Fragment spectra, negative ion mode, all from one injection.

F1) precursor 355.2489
abundant (above 20% of base peak): 311.2593 [C19H35O3- (loss of CO2)]	355.2493 [C20H35O5- precursor]. less abundant (5-20%): 265.2535 [C18H33O- (loss of C2H2O4)].
Result: Ion C20H35O5-, likely [M-H]- of C20H36O5; structure open. (p = 0.98).

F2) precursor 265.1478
abundant (above 20% of base peak): 96.9601 [HO4S- (loss of C12H24)]	265.1481 [C12H25O4S- precursor]. low abundance (below 5%): 79.9572.
Result: Likely Dodecyl sulfate, CCCCCCCCCCCCOS(=O)(=O)O or a close isomer (C12H26O4S, [M-H]-). Likely class: Organic sulfuric acids and derivatives. (p = 0.71).
Chance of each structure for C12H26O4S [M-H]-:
Dodecyl sulfate, CCCCCCCCCCCCOS(=O)(=O)O: 0.71
none of these: 0.29

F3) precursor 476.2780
abundant (above 20% of base peak): 279.2330 [C18H31O2- (loss of C5H12NO5P)]	476.2785 [C23H43NO7P- precursor]. low abundance (below 5%): 214.0486.
Result: Ion C23H43NO7P-, likely [M-H]- of C23H44NO7P; structure open. Likely class: Glycerophospholipids. (p = 1.00).

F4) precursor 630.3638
abundant (above 20% of base peak): 280.0977	477.2181	478.2213	594.3872 [C30H52N5O7- (loss of HCl)]	630.3640 [C30H53ClN5O7- precursor]. less abundant (5-20%): 309.2070	479.2247	538.3146	595.3903. low abundance (below 5%): 281.1007.
Result: Ion C30H53ClN5O7-, likely [M+Cl]- of C30H53N5O7; structure open. Likely class: Peptidomimetics. A better scan would help confirm this. (p = 0.81).
Chance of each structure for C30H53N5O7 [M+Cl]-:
emericellamide C, CCCCCCCC1OC(=O)C(C)NC(=O)C(C)NC(=O)C(CC(C)C)NC(=O)C(C(C)C)NC(=O)CNC(=O)C1C: 0.08
emericellamide D, CCCCCCC(C)C1CC(=O)NCC(=O)NC(C(C)C)C(=O)NC(CC(C)C)C(=O)NC(C)C(=O)NC(C)C(=O)O1: 0.05
none of these: 0.87

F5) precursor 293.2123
abundant (above 20% of base peak): 183.1028 [C10H15O3- (loss of C8H14)]	293.2127 [C18H29O3- precursor]. less abundant (5-20%): 275.2021 [C18H27O2- (loss of H2O)].
Result: Probably FA 18:3;O, C18H30O3, as [M-H]-. (p = 0.80).

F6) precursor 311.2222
abundant (above 20% of base peak): 213.1495 [C12H21O3- (loss of C6H10O)]	269.2122 [C16H29O3- (loss of C2H2O)]	311.2227 [C18H31O4- precursor].
Result: Ion C18H31O4-, likely [M-H]- of C18H32O4; structure open. (p = 0.81).

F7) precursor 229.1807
abundant (above 20% of base peak): 59.0136 [C2H3O2- (loss of C11H22O)]	73.0294 [C3H5O2- (loss of C10H20O)]	229.1810 [C13H25O3- precursor].
Result: Ion C13H25O3-, likely [M-H]- of C13H26O3; structure open. (p = 0.93).

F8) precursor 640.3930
abundant (above 20% of base peak): 594.3878 [C30H52N5O7- (loss of CH2O2)]. less abundant (5-20%): 313.1880 [C14H25N4O4-].
Result: Composition C31H54N5O9-; not identified further. Likely class: Peptidomimetics. (p = 0.99).

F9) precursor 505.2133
abundant (above 20% of base peak): 505.2138 [C32H29N2O4- precursor]. less abundant (5-20%): 116.0507 [C8H6N-]	477.2183 [C31H29N2O3- (loss of CO)].
Result: Ion C32H29N2O4-, likely [M-H]- of C32H30N2O4; structure open. Likely class: Prenol lipids. (p = 0.87).

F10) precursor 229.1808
abundant (above 20% of base peak): 59.0135 [C2H3O2- (loss of C11H22O)]	73.0293 [C3H5O2- (loss of C10H20O)]	229.1812 [C13H25O3- precursor].
Result: Ion C13H25O3-, likely [M-H]- of C13H26O3; structure open. (p = 0.93).

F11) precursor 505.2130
abundant (above 20% of base peak): 505.2135 [C32H29N2O4- precursor]. less abundant (5-20%): 116.0507 [C8H6N-]	477.2188 [C31H29N2O3- (loss of CO)].
Result: Ion C32H29N2O4-, likely [M-H]- of C32H30N2O4; structure open. Likely class: Prenol lipids. (p = 0.87).

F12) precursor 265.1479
abundant (above 20% of base peak): 96.9602 [HO4S- (loss of C12H24)]	265.1483 [C12H25O4S- precursor]. low abundance (below 5%): 79.9573.
Result: Likely Dodecyl sulfate, CCCCCCCCCCCCOS(=O)(=O)O or a close isomer (C12H26O4S, [M-H]-). Likely class: Organic sulfuric acids and derivatives. (p = 0.71).
Chance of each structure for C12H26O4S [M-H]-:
Dodecyl sulfate, CCCCCCCCCCCCOS(=O)(=O)O: 0.71
none of these: 0.29

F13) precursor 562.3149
abundant (above 20% of base peak): 78.9589 [O3P-]	277.2170 [C18H29O2-]	502.2941 [C25H45NO7P- (loss of C2H4O2)].
Result: Ion C27H49NO9P-, likely [M+HCOO]- of C26H48NO7P; structure open. Likely class: Glycerophospholipids. (p = 0.92).

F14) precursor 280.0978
abundant (above 20% of base peak): 208.1135 [C15H14N- (loss of C2O3)]	280.0982 [C17H14NO3- precursor]. less abundant (5-20%): 140.0507 [C10H6N- (loss of C7H8O3)].
Result: Ion C17H14NO3-, likely [M-H]- of C17H15NO3; structure open. (p = 0.96).
Chance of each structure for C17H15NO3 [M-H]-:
CC(C)=C1C(=O)OC(=O)C1=Cc1cn(C)c2ccccc12: 0.08
3-(1,2-dimethylindol-3-yl)-4-prop-1-enylfuran-2,5-dione, CC=CC1=C(c2c(C)n(C)c3ccccc23)C(=O)OC1=O: 0.05
none of these: 0.87

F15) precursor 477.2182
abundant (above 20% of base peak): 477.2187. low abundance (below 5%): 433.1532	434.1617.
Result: Tentative composition C31H29N2O3-.

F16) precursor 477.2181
abundant (above 20% of base peak): 477.2188 [C31H29N2O3- precursor]. low abundance (below 5%): 433.1547 [C28H21N2O3- (loss of C3H8)]	434.1627 [C28H22N2O3-•].
Result: Tentative composition C31H29N2O3-. (p = 0.81).
Chance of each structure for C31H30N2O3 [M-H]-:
CCN(CC)c1ccc2c(c1)OC(=CC1=CC(=C3C(=O)CN=C3c3ccccc3)C=C(C)O1)C=C2C: 0.13
none of these: 0.87

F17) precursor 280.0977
abundant (above 20% of base peak): 140.0507 [C10H6N- (loss of C7H8O3)]	208.1133 [C15H14N- (loss of C2O3)]	280.0979 [C17H14NO3- precursor].
Result: Ion C17H14NO3-, likely [M-H]- of C17H15NO3; structure open. (p = 0.96).
Chance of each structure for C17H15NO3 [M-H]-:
CC(C)=C1C(=O)OC(=O)C1=Cc1cn(C)c2ccccc12: 0.08
3-(1,2-dimethylindol-3-yl)-4-prop-1-enylfuran-2,5-dione, CC=CC1=C(c2c(C)n(C)c3ccccc23)C(=O)OC1=O: 0.05
none of these: 0.87

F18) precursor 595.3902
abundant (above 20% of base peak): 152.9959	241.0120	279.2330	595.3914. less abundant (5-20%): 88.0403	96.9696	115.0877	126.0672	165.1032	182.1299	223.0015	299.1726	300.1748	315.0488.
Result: Composition C30H52N5O7-; not identified further. What was isolated is the M+1 isotope of that ion.

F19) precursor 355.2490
abundant (above 20% of base peak): 311.2593 [C19H35O3- (loss of CO2)]	355.2494 [C20H35O5- precursor]. less abundant (5-20%): 265.2538 [C18H33O- (loss of C2H2O4)].
Result: Ion C20H35O5-, likely [M-H]- of C20H36O5; structure open. (p = 0.98).

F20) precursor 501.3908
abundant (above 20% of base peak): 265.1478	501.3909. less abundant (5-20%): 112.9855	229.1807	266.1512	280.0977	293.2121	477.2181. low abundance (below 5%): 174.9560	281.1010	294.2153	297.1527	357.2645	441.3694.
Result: Tentative formulas, best first: C27H53N2O6-, score 0.13. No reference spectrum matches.

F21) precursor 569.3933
abundant (above 20% of base peak): 88.0403 [C3H6NO2-]	569.3924 [C29H53N4O7- precursor]. less abundant (5-20%): 73.0405 [C2H5N2O-]	112.9857	115.0513 [C4H7N2O2-]	157.1347 [C8H17N2O-]	256.2032 [C13H26N3O2-]	399.2247 [C18H31N4O6- (loss of C11H22O)]. low abundance (below 5%): 129.0671 [C5H9N2O2-]	413.2400 [C19H33N4O6- (loss of C10H20O)].
Result: Tentative composition C29H53N4O7-. (p = 0.68).

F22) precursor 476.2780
abundant (above 20% of base peak): 279.2331 [C18H31O2- (loss of C5H12NO5P)]	476.2786 [C23H43NO7P- precursor]. low abundance (below 5%): 214.0488.
Result: Ion C23H43NO7P-, likely [M-H]- of C23H44NO7P; structure open. Likely class: Glycerophospholipids. (p = 1.00).

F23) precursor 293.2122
abundant (above 20% of base peak): 183.1027 [C10H15O3- (loss of C8H14)]	293.2123 [C18H29O3- precursor]. less abundant (5-20%): 235.1703 [C15H23O2- (loss of C3H6O)]	275.2018 [C18H27O2- (loss of H2O)]. low abundance (below 5%): 155.1078 [C9H15O2- (loss of C9H14O)].
Result: Tentatively the lipid FA 18:3;O (C18H30O3, [M-H]-). (p = 0.53).

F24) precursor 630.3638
abundant (above 20% of base peak): 594.3875 [C30H52N5O7- (loss of HCl)]	630.3645 [C30H53ClN5O7- precursor]. less abundant (5-20%): 299.1731 [C13H23N4O4-].
Result: Ion C30H53ClN5O7-, likely [M+Cl]- of C30H53N5O7; structure open. (p = 0.93).
Chance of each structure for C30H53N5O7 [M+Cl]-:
CCCCCCCC1OC(=O)C(CC(C)C)NC(=O)C(C(C)C)NC(=O)C(C)NC(=O)C(C)NC(=O)CNC(=O)C1C: 0.09
emericellamide D, CCCCCCC(C)C1CC(=O)NCC(=O)NC(C(C)C)C(=O)NC(CC(C)C)C(=O)NC(C)C(=O)NC(C)C(=O)O1: 0.09
emericellamide C, CCCCCCCC1OC(=O)C(C)NC(=O)C(C)NC(=O)C(CC(C)C)NC(=O)C(C(C)C)NC(=O)CNC(=O)C1C: 0.05
CCCCCCCCC1CC(=O)NCC(=O)NC(C(C)C)C(=O)NC(CC(C)C)C(=O)NC(C)C(=O)NC(C)C(=O)O1 (in silico): 0.03
none of these: 0.74

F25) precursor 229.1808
abundant (above 20% of base peak): 59.0135 [C2H3O2- (loss of C11H22O)]	73.0293 [C3H5O2- (loss of C10H20O)]	229.1810 [C13H25O3- precursor].
Result: Ion C13H25O3-, likely [M-H]- of C13H26O3; structure open. (p = 0.93).

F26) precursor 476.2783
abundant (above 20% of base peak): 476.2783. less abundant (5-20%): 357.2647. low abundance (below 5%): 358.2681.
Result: Composition C23H43NO7P-; not identified further. A better scan would help confirm this.

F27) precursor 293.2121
abundant (above 20% of base peak): 183.1027 [C10H15O3- (loss of C8H14)]	293.2123 [C18H29O3- precursor]. less abundant (5-20%): 275.2018 [C18H27O2- (loss of H2O)].
Result: Probably FA 18:3;O, C18H30O3, as [M-H]-. (p = 0.80).

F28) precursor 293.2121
abundant (above 20% of base peak): 183.1024 [C10H15O3- (loss of C8H14)]	293.2123 [C18H29O3- precursor]. less abundant (5-20%): 275.2017 [C18H27O2- (loss of H2O)].
Result: Tentatively the lipid FA 18:3;O (C18H30O3, [M-H]-). (p = 0.53).

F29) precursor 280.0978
abundant (above 20% of base peak): 208.1131 [C15H14N- (loss of C2O3)]	280.0979 [C17H14NO3- precursor]. less abundant (5-20%): 140.0505 [C10H6N- (loss of C7H8O3)].
Result: Ion C17H14NO3-, likely [M-H]- of C17H15NO3; structure open. (p = 0.96).
Chance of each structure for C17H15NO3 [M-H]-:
CC(C)=C1C(=O)OC(=O)C1=Cc1cn(C)c2ccccc12: 0.08
3-(1,2-dimethylindol-3-yl)-4-prop-1-enylfuran-2,5-dione, CC=CC1=C(c2c(C)n(C)c3ccccc23)C(=O)OC1=O: 0.05
none of these: 0.87
